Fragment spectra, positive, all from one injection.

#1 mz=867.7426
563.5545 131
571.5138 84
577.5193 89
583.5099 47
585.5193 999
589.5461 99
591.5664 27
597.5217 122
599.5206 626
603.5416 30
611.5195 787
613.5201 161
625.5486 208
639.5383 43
Composition C54H100NaO6+; not identified further. A better scan would help confirm this. Observed at 28.0 min.

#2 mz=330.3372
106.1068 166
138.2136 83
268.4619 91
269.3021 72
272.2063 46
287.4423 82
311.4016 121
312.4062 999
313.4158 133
Composition C20H44NO2+; not identified further. Some main peaks are unassigned, so the spectrum may be mixed. Observed at 28.1 min.

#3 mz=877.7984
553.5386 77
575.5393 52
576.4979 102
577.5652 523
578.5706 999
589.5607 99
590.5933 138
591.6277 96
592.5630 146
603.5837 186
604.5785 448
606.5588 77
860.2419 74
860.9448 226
Ion formula probably C54H105N2O6+. A better scan would help confirm this. Observed at 28.1 min.

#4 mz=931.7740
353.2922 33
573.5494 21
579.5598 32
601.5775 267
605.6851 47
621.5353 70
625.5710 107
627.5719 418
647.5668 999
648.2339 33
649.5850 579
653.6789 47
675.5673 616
Composition C59H104NaO6+; not identified further. A better scan would help confirm this. Observed at 28.1 min.

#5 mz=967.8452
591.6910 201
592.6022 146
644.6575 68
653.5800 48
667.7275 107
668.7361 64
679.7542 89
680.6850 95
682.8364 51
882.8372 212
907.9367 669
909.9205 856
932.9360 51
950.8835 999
Ion formula probably C61H111N2O6+. This ion alone may not settle the call. Some main peaks are unassigned, so the spectrum may be mixed. Observed at 28.2 min.

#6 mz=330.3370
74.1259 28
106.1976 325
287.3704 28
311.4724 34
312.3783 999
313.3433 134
Composition C20H44NO2+; not identified further. A better scan would help confirm this. Some main peaks are unassigned, so the spectrum may be mixed. Observed at 28.2 min.

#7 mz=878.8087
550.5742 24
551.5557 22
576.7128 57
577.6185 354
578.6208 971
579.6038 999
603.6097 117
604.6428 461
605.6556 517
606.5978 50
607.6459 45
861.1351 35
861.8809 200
Ion formula probably C55H106NO6+. What was isolated is the M+2 isotope of that ion. Observed at 28.2 min.

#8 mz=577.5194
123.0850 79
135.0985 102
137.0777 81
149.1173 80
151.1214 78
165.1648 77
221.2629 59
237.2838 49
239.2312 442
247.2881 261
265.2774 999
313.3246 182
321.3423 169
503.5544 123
Ion formula probably C37H69O4+. A better scan would help confirm this. Some main peaks are unassigned, so the spectrum may be mixed. Observed at 28.2 min.

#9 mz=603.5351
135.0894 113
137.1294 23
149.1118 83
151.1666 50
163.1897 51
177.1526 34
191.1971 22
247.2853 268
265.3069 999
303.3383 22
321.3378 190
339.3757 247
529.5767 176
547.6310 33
Composition C39H71O4+; not identified further. A better scan would help confirm this. Some main peaks are unassigned, so the spectrum may be mixed. Observed at 28.3 min.

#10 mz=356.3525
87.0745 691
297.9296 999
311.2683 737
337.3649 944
Composition C22H46NO2+; not identified further. Some main peaks are unassigned, so the spectrum may be mixed. Observed at 28.3 min.

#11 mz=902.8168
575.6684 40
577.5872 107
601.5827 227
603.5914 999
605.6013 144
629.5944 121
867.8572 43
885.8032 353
Ion formula probably C57H108NO6+. A better scan would help confirm this. Observed at 28.3 min.

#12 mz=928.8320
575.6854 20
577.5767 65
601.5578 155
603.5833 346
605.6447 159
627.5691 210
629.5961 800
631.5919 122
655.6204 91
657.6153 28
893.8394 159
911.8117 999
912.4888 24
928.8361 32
Ion formula probably C59H110NO6+. Observed at 28.3 min.

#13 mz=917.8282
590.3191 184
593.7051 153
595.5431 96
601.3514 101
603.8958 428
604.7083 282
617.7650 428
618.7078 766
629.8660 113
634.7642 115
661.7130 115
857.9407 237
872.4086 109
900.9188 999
Ion formula probably C57H109N2O6+. This ion alone may not settle the call. Observed at 28.3 min.

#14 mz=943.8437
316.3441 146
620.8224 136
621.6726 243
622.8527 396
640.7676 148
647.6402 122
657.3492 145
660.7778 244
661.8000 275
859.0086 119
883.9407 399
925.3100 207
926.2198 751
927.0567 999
Ion formula probably C59H111N2O6+. This ion alone may not settle the call. Observed at 28.4 min.

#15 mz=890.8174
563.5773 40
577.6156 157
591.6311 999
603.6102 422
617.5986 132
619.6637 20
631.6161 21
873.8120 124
Composition C56H108NO6+; not identified further. Class: Glycerolipids. A better scan would help confirm this. Observed at 28.4 min.
Peaks:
- m/z 563.5773 C38H75O2+
- m/z 603.6102 C41H79O2+

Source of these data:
Organism: Homo sapiens
MS platform: LTQ Orbitrap Velos
Study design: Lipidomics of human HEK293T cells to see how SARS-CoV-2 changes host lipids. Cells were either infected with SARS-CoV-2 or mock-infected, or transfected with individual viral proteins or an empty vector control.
This injection: material: cells; time: 48 h; treatment: viral protein NSP1 plasmid; strain: HEK293T
Study: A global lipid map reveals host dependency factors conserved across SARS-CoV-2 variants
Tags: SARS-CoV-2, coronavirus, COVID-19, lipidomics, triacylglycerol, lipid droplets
